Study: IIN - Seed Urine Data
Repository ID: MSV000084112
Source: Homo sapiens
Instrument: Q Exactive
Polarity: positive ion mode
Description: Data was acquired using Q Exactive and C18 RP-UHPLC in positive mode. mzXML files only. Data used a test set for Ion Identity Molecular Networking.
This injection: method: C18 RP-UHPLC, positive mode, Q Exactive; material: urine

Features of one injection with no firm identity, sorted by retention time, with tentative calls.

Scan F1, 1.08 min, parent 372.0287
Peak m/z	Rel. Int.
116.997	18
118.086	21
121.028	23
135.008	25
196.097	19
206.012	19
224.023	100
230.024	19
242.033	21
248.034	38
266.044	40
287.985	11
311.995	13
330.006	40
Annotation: By mass alone: 118.086 C5H12NO2+.

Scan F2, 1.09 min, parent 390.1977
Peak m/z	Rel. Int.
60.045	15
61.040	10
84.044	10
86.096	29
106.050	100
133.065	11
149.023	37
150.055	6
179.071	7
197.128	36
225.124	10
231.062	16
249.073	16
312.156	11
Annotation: By mass alone: 106.050 C3H8NO3+, 86.096 C5H12N+, 84.044 C4H6NO+, 60.045 C2H6NO+.

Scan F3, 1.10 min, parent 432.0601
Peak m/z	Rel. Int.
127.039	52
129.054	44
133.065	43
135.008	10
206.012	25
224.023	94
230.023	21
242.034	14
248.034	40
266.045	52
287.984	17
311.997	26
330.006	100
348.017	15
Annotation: By mass alone: 129.054 C6H9O3+, 127.039 C6H7O3+.

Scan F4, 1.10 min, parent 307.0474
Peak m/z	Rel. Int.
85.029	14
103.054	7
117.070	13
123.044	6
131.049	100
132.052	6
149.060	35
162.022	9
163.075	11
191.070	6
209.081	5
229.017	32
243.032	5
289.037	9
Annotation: Best ion formula, uncertain: C11H15O8S+. Another ion of the same compound would help confirm this.
Fragment ions: 85.029 C4H5O2+ | 103.054 C8H7+ | 117.070 C9H9+ | 123.044 C7H7O2+ | 131.049 C9H7O+ | 149.060 C9H9O2+ | 163.075 C10H11O2+ | 209.081 C11H13O4+ | 229.017 C9H9O5S+ | 243.032 C10H11O5S+ | 289.037 C11H13O7S+

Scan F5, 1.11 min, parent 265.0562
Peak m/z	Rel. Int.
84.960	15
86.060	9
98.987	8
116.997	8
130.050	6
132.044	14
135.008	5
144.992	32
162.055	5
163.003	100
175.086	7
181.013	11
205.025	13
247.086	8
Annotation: By mass alone: 130.050 C5H8NO3+, 86.060 C4H8NO+.

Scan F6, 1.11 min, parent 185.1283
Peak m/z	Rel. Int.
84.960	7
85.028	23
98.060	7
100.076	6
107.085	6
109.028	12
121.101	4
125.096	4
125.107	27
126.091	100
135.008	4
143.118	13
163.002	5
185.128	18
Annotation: [M+H]+ of C9H16N2O2; a weak lead is N-[3-(2-oxopyrrolidin-1-yl)propyl]acetamide, CC(=O)NCCCN1CCCC1=O or something close to it.
Ranked candidates for C9H16N2O2 [M+H]+: N-[3-(2-oxopyrrolidin-1-yl)propyl]acetamide, CC(=O)NCCCN1CCCC1=O 48% | other 52%
Fragment ions: 85.028 C4H5O2+ | 98.060 C5H8NO+ | 100.076 C5H10NO+ | 107.085 C8H11+ | 125.107 C7H13N2+ | 126.091 C7H12NO+ | 143.118 C7H15N2O+ | 185.128 C9H17N2O2+ (precursor)

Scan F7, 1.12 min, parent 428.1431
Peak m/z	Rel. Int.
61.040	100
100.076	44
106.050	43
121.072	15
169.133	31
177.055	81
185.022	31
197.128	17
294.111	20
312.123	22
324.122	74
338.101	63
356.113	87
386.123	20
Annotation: By mass alone: 169.133 C9H17N2O+, 106.050 C3H8NO3+, 100.076 C5H10NO+.

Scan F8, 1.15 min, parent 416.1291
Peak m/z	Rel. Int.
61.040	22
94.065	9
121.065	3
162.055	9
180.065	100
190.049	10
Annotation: Ranked ion formulas (unconfirmed): C16H22N3O10+ (score 0.68, explains 87%). If right, neutral C16H21N3O10, [M+H]+. Under C16H22N3O10+: fragment formulas: 180.065 C9H10NO3+, 162.055 C9H8NO2+, 94.065 C6H8N+.

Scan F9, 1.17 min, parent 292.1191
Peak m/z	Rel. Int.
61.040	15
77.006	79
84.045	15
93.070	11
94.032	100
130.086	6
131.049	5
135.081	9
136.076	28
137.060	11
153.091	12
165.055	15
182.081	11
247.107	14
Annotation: By mass alone: 153.091 C9H13O2+, 136.076 C8H10NO+, 135.081 C9H11O+, 130.086 C6H12NO2+, 93.070 C7H9+, 84.045 C4H6NO+.

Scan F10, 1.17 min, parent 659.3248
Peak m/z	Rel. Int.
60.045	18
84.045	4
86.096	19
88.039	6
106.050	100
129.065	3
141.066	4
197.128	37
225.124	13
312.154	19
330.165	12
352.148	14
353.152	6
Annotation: Best ion formula, uncertain: C28H47N6O12+.
Ranked candidates for C14H23N3O6 [2M+H]+: CC(C)CC(NC(=O)C1CCC(=O)N1)C(=O)NC(CO)C(=O)O (in silico) 20% | other 80%
Fragment ions: 60.045 C2H6NO+ | 84.045 C4H6NO+ | 86.096 C5H12N+ | 88.039 C3H6NO2+ | 106.050 C3H8NO3+ | 197.128 C10H17N2O2+ | 225.124 C11H17N2O3+ | 312.154 C14H22N3O5+ | 330.165 C14H24N3O6+

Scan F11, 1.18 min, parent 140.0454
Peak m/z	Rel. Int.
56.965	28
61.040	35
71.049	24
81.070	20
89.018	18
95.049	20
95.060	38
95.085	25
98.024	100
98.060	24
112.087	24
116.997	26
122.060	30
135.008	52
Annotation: Best ion formula, uncertain: C5H6N3O2+. Another ion of the same compound would help confirm this. Some main peaks are unassigned, so the spectrum may be mixed.

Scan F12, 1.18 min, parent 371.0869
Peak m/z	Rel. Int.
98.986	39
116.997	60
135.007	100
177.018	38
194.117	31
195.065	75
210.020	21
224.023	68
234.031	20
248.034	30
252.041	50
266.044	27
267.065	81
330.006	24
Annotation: Ranked ion formulas (unconfirmed): C16H17F2N2O4S+ (score 0.28, explains 84%).

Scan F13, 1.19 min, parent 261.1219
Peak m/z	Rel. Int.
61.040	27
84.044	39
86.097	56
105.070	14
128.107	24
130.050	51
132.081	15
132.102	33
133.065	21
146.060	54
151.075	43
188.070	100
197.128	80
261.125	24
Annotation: [M+H]+ of C14H16N2O3; a weak lead is cyclo(tyrosyl-prolyl), O=C1NC(Cc2ccc(O)cc2)C(=O)N2CCCC12 or something close to it. This scan alone may not settle the call.
Ranked candidates for C14H16N2O3 [M+H]+: cyclo(tyrosyl-prolyl), O=C1NC(Cc2ccc(O)cc2)C(=O)N2CCCC12 24% | other 76%
Fragment ions: 84.044 C4H6NO+ | 86.097 C5H12N+ | 105.070 C8H9+ | 130.050 C5H8NO3+ | 132.081 C9H10N+ | 133.065 C9H9O+ | 146.060 C9H8NO+ | 151.075 C9H11O2+ | 188.070 C11H10NO2+ | 261.125 C14H17N2O3+ (precursor)

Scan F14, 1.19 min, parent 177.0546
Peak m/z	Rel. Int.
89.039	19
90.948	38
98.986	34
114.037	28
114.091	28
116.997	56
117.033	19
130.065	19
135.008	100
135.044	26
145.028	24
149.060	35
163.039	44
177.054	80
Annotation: The ion is C10H9O3+.

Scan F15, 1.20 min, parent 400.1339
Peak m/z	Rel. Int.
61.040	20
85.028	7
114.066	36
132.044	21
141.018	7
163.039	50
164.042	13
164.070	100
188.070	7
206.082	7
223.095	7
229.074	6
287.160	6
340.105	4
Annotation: By mass alone: 114.066 C4H8N3O+, 85.028 C4H5O2+. Ranked ion formulas (unconfirmed): C16H22N3O9+ (score 0.25, explains 91%).

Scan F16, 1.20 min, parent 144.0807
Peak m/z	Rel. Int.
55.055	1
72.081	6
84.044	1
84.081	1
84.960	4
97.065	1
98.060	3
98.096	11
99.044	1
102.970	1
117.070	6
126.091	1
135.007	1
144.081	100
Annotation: Best ion formula, uncertain: C10H10N+.

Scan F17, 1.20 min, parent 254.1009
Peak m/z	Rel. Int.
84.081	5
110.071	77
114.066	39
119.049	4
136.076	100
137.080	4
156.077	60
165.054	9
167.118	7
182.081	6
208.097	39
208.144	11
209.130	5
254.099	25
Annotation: Mass differences fit CH2O2 to 208.097. By mass alone: 136.076 C8H10NO+, 114.066 C4H8N3O+, 110.071 C5H8N3+.

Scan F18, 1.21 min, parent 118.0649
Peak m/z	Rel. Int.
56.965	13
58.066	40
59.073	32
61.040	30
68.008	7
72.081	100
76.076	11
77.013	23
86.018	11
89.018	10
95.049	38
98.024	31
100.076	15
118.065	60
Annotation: Best ion formula, uncertain: C8H8N+.

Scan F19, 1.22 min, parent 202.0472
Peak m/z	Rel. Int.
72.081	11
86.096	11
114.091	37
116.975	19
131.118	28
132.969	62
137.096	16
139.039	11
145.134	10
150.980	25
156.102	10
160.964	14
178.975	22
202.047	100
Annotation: Best ion formula, uncertain: C9H9NNaO3+. Another ion of the same compound would help confirm this. Some main peaks are unassigned, so the spectrum may be mixed.

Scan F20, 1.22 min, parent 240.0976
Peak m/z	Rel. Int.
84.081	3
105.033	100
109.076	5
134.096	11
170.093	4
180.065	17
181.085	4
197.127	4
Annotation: The ion is C10H14N3O4+. This scan alone may not settle the call.
Fragment ions: 105.033 C7H5O+ | 109.076 C6H9N2+ | 134.096 C9H12N+ | 180.065 C9H10NO3+

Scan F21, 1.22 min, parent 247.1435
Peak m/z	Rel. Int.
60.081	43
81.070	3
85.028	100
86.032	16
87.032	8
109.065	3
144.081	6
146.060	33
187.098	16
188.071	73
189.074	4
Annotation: Likely Hypaphorine, C[N+](C)(C)C(Cc1c[nH]c2ccccc12)C(=O)O (C14H19N2O2, [M]+).
Ranked candidates for C14H19N2O2 [M]+: Hypaphorine, C[N+](C)(C)C(Cc1c[nH]c2ccccc12)C(=O)O 86% | other 14%
Fragment ions: 60.081 C3H10N+ protonated trimethylamine | 85.028 C4H5O2+ | 144.081 C10H10N+ | 146.060 C9H8NO+ | 188.071 C11H10NO2+

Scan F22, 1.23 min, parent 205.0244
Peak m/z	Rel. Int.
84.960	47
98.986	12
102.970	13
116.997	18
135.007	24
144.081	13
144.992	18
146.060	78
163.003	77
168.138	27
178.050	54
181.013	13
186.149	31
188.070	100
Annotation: Probably not a sample metabolite as such: calcium adduct ion, CaC3H9N4O4+.

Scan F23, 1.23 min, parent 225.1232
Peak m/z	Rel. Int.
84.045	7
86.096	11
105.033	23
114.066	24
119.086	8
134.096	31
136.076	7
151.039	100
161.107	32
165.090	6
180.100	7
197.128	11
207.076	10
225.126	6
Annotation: Likely formula C11H16N2O3 ([M+H]+, ion C11H17N2O3+).
Ranked candidates for C11H16N2O3 [M+H]+: Butalbital, C=CCC1(CC(C)C)C(=O)NC(=O)NC1=O 12% | Vinbarbital, CCC=C(C)C1(CC)C(=O)NC(=O)NC1=O 9% | Talbutal, C=CCC1(C(C)CC)C(=O)NC(=O)NC1=O 3% | other 76%
Fragment ions: 84.045 C4H6NO+ | 86.096 C5H12N+ | 105.033 C7H5O+ | 119.086 C9H11+ | 134.096 C9H12N+ | 136.076 C8H10NO+ | 151.039 C8H7O3+ | 161.107 C10H13N2+ | 197.128 C10H17N2O2+ | 225.126 C11H17N2O3+ (precursor)

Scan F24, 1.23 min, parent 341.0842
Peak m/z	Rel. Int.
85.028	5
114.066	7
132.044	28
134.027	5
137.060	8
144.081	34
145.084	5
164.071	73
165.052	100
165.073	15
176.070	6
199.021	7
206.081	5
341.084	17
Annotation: Best ion formula, uncertain: C13H18NaO9+. Another ion of the same compound would help confirm this. Some main peaks are unassigned, so the spectrum may be mixed.

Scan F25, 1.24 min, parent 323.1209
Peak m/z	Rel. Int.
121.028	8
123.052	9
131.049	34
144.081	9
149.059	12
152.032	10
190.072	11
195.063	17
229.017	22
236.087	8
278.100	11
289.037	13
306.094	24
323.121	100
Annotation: Likely formula C13H20N2O6 ([M+Na]+, ion C13H20N2NaO6+). Likely class: Carboxylic acids and derivatives. This scan alone may not settle the call.
Fragment ions: 121.028 C7H5O2+ | 123.052 C4H8N2NaO+ | 131.049 C9H7O+ | 144.081 C10H10N+ | 149.059 C9H9O2+ | 152.032 C5H7NNaO3+ | 195.063 C8H12NaO4+ | 278.100 C12H17NNaO5+ | 306.094 C13H17NNaO6+ | 323.121 C13H20N2NaO6+ (precursor)

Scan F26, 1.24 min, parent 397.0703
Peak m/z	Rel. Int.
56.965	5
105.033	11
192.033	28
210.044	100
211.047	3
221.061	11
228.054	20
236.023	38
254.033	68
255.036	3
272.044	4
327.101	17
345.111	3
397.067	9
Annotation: Ranked ion formulas (unconfirmed): C16H17N2O8S+ (score 0.14, explains 83%).

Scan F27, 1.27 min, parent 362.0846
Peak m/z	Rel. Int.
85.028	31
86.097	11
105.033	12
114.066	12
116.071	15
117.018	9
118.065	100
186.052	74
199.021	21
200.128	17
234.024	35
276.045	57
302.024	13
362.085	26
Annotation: Likely formula C15H17NO8 ([M+Na]+, ion C15H17NNaO8+).
Fragment ions: 85.028 C4H5O2+ | 86.097 C5H12N+ | 105.033 C7H5O+ | 116.071 C5H10NO2+ | 117.018 C4H5O4+ | 118.065 C8H8N+ | 186.052 C9H9NNaO2+ | 199.021 C6H8NaO6+ | 234.024 C7H8NO8+ | 362.085 C15H17NNaO8+ (precursor)

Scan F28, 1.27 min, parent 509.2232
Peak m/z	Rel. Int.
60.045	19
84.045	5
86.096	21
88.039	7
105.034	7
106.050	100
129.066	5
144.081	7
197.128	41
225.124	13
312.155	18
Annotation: By mass alone: 144.081 C10H10N+, 106.050 C3H8NO3+, 88.039 C3H6NO2+, 86.096 C5H12N+, 84.045 C4H6NO+, 60.045 C2H6NO+. Ranked ion formulas (unconfirmed): C23H33N4O9+ (score 0.10, explains 95%).

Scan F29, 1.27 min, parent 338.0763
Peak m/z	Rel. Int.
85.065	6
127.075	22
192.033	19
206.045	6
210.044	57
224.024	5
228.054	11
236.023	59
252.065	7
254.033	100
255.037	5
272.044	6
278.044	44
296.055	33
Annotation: By mass alone: 127.075 C7H11O2+, 85.065 C5H9O+.
